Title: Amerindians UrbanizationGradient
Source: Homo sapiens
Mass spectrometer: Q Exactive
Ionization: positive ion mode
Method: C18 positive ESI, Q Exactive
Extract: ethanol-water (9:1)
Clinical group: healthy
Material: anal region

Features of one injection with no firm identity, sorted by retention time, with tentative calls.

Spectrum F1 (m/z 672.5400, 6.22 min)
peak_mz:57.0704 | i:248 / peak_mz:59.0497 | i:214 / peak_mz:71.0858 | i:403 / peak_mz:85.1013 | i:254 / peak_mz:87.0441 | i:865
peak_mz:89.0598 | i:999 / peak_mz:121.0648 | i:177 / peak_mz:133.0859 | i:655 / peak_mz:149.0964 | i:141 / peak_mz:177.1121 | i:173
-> [M+NH4]+ of C38H70O8; a weak lead is CCCCCCCCCCCCCCCCCCc1ccc(OCCOCCOCCOCCOCCOCCOCCO)cc1 or something close to it. Likely class: Phenol ethers.
Annotated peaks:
- 57.0704 C4H9+
- 59.0497 C3H7O+
- 71.0858 C5H11+
- 85.1013 C6H13+
- 87.0441 C4H7O2+
- 121.0648 C8H9O+
- 149.0964 C10H13O+
Candidates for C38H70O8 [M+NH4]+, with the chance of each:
- CCCCCCCCCCCCCCCCCCc1ccc(OCCOCCOCCOCCOCCOCCOCCO)cc1 (0.26)
- CCCCCCCCCOCCOCCOCCOCCOCCOCCOCCOc1ccc(CCCCCCCCC)cc1 (in silico) (0.05)
- other (0.69)

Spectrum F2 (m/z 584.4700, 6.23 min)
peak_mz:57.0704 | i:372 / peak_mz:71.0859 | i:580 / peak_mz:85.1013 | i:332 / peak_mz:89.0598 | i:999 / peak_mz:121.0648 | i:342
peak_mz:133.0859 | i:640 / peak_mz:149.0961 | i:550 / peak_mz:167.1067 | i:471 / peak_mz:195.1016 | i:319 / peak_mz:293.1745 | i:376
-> Ion formula probably C30H66NO9+. A better scan would help confirm this.
Annotated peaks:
- 57.0704 C4H9+
- 71.0859 C5H11+
- 85.1013 C6H13+
- 89.0598 C4H9O2+
- 121.0648 C8H9O+
- 133.0859 C6H13O3+
- 149.0961 C10H13O+
- 167.1067 C10H15O2+
- 195.1016 C11H15O3+
- 293.1745 C17H25O4+
Candidates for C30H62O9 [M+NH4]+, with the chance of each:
- CCCCCCCCCCCCCCOCCOCCOCCOCCOCCOCCOCCOCCO (0.27)
- other (0.73)

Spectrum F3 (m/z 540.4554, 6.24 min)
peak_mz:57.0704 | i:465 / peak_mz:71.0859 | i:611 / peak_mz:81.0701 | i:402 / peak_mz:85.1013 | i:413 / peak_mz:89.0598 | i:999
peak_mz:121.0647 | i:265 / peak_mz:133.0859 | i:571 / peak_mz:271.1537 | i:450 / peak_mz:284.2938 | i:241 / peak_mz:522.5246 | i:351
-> By mass alone: 89.0598 C4H9O2+, 85.1013 C6H13+, 81.0701 C6H9+, 71.0859 C5H11+, 57.0704 C4H9+. No confident formula. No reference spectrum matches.

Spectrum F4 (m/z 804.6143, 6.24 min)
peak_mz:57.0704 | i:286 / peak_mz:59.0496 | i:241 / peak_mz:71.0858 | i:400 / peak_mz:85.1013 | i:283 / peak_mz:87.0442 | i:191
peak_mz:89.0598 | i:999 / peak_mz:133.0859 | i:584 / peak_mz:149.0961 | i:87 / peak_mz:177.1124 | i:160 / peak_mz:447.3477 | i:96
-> By mass alone: 89.0598 C4H9O2+, 87.0442 C4H7O2+, 85.1013 C6H13+, 71.0858 C5H11+, 59.0496 C3H7O+, 57.0704 C4H9+. No confident formula. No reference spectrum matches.

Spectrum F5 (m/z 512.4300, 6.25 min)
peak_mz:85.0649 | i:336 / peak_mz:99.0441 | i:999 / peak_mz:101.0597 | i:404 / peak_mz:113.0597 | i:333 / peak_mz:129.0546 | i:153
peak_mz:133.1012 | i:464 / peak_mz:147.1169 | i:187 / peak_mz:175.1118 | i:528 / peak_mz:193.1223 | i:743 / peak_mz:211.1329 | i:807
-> C30H58NO5+; most likely C30H54O5 as [M+NH4]+. No structure assigned.
Annotated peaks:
- 85.0649 C5H9O+
- 99.0441 C5H7O2+
- 101.0597 C5H9O2+
- 113.0597 C6H9O2+
- 129.0546 C6H9O3+
- 133.1012 C10H13+
- 147.1169 C11H15+
- 175.1118 C12H15O+
- 193.1223 C12H17O2+
- 211.1329 C12H19O3+

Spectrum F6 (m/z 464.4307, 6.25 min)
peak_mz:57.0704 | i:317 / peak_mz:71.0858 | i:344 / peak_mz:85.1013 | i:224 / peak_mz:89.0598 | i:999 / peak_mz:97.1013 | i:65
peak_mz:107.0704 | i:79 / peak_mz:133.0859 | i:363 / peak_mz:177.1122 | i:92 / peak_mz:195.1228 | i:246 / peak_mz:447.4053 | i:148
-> [M+NH4]+ of C26H54O5; a weak lead is 2-[2-[2-(2-octadecoxyethoxy)ethoxy]ethoxy]ethanol, CCCCCCCCCCCCCCCCCCOCCOCCOCCOCCO or something close to it. Likely class: Organooxygen compounds.
Annotated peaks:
- 57.0704 C4H9+
- 71.0858 C5H11+
- 85.1013 C6H13+
- 97.1013 C7H13+
- 107.0704 C4H11O3+
- 195.1228 C8H19O5+
- 447.4053 C26H55O5+ (NH3 lost)
Candidates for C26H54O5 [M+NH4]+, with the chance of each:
- 2-[2-[2-(2-octadecoxyethoxy)ethoxy]ethoxy]ethanol, CCCCCCCCCCCCCCCCCCOCCOCCOCCOCCO (0.42)
- other (0.58)

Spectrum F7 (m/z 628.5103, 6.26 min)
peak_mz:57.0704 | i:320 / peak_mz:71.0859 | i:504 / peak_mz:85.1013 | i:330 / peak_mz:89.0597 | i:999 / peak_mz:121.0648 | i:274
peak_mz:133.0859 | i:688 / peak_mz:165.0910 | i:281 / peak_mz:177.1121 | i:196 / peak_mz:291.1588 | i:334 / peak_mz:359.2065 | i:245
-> C36H70NO7+; most likely C36H66O7 as [M+NH4]+. No structure assigned. A better scan would help confirm this.
Annotated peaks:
- 57.0704 C4H9+
- 71.0859 C5H11+
- 85.1013 C6H13+
- 121.0648 C8H9O+
- 165.0910 C10H13O2+
- 291.1588 C17H23O4+
- 359.2065 C18H31O7+
Candidates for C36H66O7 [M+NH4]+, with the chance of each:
- CCCCCCCCCCCCCCCCCCc1ccc(OCCOCCOCCOCCOCCOCCO)cc1 (0.23)
- other (0.77)

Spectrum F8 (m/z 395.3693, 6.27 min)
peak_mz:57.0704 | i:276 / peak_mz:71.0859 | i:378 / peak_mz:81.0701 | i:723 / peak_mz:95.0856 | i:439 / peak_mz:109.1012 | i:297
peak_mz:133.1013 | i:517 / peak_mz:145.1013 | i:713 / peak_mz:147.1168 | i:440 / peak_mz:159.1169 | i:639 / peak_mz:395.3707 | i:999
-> By mass alone: 159.1169 C12H15+, 147.1168 C11H15+, 145.1013 C11H13+, 133.1013 C10H13+, 109.1012 C8H13+, 95.0856 C7H11+, 81.0701 C6H9+, 71.0859 C5H11+, 57.0704 C4H9+. No confident formula. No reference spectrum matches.

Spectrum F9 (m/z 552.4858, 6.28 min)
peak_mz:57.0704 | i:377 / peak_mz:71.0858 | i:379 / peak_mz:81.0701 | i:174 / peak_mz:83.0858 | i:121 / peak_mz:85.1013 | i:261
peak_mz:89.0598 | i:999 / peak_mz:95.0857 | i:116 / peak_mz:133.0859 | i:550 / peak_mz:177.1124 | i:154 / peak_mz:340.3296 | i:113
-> Ion formula probably C30H66NO7+.
Annotated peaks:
- 57.0704 C4H9+
- 71.0858 C5H11+
- 81.0701 C6H9+
- 83.0858 C6H11+
- 85.1013 C6H13+
- 95.0857 C7H11+
Candidates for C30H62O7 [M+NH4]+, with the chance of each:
- CCCCCCCCCCCCCCCCCCOCCOCCOCCOCCOCCOCCO (0.38)
- other (0.62)

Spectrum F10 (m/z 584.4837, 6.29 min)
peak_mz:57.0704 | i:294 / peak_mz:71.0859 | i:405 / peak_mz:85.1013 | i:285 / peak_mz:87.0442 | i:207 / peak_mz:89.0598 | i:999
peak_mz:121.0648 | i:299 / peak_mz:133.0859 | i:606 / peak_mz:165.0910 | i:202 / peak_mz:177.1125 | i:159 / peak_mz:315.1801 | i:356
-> By mass alone: 89.0598 C4H9O2+, 87.0442 C4H7O2+, 85.1013 C6H13+, 71.0859 C5H11+, 57.0704 C4H9+. No confident formula. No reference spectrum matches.

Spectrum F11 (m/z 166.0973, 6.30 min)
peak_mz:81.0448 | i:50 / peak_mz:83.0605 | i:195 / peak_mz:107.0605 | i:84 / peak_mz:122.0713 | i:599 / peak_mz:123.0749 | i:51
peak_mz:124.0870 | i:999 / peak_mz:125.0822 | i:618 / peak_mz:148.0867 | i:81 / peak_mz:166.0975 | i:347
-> C8H12N3O+; most likely C8H11N3O as [M+H]+. No structure assigned.
Annotated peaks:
- 81.0448 C4H5N2+ (C4H7NO lost)
- 83.0605 C4H7N2+ (C4H5NO lost)
- 107.0605 C6H7N2+ (C2H5NO lost)
- 122.0713 C6H8N3+ (C2H4O lost)
- 124.0870 C6H10N3+ (C2H2O lost)
- 148.0867 C8H10N3+ (H2O lost)
- 166.0975 precursor
Candidates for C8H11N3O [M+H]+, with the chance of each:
- N-[(2-methylpyrimidin-4-yl)methyl]acetamide, CC(=O)NCc1ccnc(C)n1 (0.05)
- CC(=O)Cc1cnc(C)nc1N (in silico) (0.05)
- Cc1ncc(CCC=O)c(N)n1 (in silico) (0.03)
- other (0.87)

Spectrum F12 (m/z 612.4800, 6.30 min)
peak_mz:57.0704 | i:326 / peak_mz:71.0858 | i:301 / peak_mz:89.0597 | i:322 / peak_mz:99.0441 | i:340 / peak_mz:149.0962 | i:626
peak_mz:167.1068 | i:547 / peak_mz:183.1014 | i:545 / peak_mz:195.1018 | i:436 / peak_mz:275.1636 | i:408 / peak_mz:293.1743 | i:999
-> Ion formula probably C35H66NO7+.
Annotated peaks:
- 57.0704 C4H9+
- 71.0858 C5H11+
- 99.0441 C5H7O2+
- 149.0962 C10H13O+
- 167.1068 C10H15O2+
- 183.1014 C10H15O3+
- 195.1018 C11H15O3+
- 275.1636 C17H23O3+
- 293.1743 C17H25O4+

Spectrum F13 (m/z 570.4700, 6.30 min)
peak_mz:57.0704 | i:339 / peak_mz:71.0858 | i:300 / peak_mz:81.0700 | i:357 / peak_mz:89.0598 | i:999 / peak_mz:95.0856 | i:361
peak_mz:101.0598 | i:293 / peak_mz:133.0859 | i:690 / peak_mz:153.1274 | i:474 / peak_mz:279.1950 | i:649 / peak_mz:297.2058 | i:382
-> By mass alone: 95.0856 C7H11+, 89.0598 C4H9O2+, 81.0700 C6H9+, 71.0858 C5H11+, 57.0704 C4H9+. No confident formula. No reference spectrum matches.

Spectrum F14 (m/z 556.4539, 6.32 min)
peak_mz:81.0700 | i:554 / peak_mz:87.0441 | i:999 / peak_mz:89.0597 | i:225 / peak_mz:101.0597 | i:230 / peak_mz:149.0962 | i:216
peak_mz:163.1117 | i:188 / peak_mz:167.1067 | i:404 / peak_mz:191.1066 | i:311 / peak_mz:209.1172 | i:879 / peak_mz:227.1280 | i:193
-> C32H62NO6+; most likely C32H58O6 as [M+NH4]+. No structure assigned.
Annotated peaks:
- 81.0700 C6H9+
- 87.0441 C4H7O2+
- 101.0597 C5H9O2+
- 149.0962 C10H13O+
- 163.1117 C11H15O+
- 167.1067 C10H15O2+
- 191.1066 C12H15O2+
- 209.1172 C12H17O3+
- 227.1280 C12H19O4+

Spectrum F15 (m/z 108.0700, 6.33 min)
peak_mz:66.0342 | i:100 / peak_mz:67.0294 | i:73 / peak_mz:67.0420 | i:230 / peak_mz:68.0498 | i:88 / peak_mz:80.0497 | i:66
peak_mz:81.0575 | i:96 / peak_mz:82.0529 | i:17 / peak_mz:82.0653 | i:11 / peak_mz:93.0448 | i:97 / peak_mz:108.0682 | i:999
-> By mass alone: 93.0448 C5H5N2+, 80.0497 C5H6N+, 68.0498 C4H6N+, 67.0294 C3H3N2+, 66.0342 C4H4N+. No confident formula. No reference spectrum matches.
